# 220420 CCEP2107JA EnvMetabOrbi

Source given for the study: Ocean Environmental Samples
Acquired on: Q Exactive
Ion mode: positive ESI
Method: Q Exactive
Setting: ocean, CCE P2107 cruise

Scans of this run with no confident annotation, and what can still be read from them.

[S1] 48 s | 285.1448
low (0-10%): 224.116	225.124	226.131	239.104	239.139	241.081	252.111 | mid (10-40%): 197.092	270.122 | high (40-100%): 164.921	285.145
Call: [M+H]+ of C13H20N2O5, probably Palythene, CC=CNC1=C(OC)C(=NCC(=O)O)CC(O)(CO)C1.

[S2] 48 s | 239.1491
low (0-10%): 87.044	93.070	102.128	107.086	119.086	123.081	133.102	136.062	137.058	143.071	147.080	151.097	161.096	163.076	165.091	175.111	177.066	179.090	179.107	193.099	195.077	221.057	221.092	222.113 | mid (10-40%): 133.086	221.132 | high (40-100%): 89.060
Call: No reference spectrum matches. Tentative formulas, best first: C10H23O6+ (score 0.41, explains 46%). Low-mass fragments fit 89.060 C4H9O2+. Possible markers: 89.060 (polyethylene glycol unit).

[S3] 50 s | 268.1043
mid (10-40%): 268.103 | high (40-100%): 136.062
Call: [M+H]+ of C10H13N5O4, probably Adenosine, Nc1ncnc2c1ncn2C1OC(CO)C(O)C1O. Estimated probability 0.81.
Ranked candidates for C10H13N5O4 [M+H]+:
- 0.81 Adenosine, Nc1ncnc2c1ncn2C1OC(CO)C(O)C1O
- 0.19 not listed
Peak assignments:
- 136.062 C5H6N5+ protonated adenine
- 268.103 C10H14N5O4+ precursor

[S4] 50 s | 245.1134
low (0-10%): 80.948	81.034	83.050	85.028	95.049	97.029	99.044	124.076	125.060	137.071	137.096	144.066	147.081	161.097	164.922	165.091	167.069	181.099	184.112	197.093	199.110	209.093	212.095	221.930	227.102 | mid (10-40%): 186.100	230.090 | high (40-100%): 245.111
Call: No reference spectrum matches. No confident formula. Losses from the precursor: H2O to 227.102, 2 H2O to 209.093. Low-mass fragments fit 165.091 C10H13O2+, 144.066 C6H10NO3+, 137.096 C9H13O+, 137.071 C7H9N2O+, 125.060 C7H9O2+, 124.076 C7H10NO+, 99.044 C5H7O2+, 97.029 C5H5O2+, 95.049 C6H7O+, 85.028 C4H5O2+, 83.050 C5H7O+, 81.034 C5H5O+.

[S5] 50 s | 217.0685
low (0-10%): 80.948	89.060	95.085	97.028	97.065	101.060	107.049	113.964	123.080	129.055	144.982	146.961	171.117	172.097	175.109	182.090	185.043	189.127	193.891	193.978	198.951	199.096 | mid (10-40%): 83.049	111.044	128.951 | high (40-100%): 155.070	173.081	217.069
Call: Ion formula C7H14NaO6+; adduct and structure open. This scan alone may not settle the call.

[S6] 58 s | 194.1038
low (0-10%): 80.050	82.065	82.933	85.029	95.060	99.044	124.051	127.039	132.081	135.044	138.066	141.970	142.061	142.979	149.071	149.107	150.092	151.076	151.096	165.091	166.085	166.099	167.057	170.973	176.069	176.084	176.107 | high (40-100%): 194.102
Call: Best ion formula, uncertain: C8H12N5O+. This scan alone may not settle the call.

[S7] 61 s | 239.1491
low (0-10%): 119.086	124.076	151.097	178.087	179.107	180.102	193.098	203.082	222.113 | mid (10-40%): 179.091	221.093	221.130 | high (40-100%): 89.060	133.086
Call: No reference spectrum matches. Tentative formulas, best first: C10H23O6+ (score 0.61, explains 50%). Top candidate: [M+H]+ of C10H22O6. If C10H23O6+: assigned ions: 179.091 C7H15O5+, 89.060 C4H9O2+.

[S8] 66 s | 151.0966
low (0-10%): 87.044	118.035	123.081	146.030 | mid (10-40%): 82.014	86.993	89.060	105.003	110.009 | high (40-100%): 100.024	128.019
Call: Ion formula C6H15O4+; adduct and structure open. Much of the strong signal is not assigned to this ion.
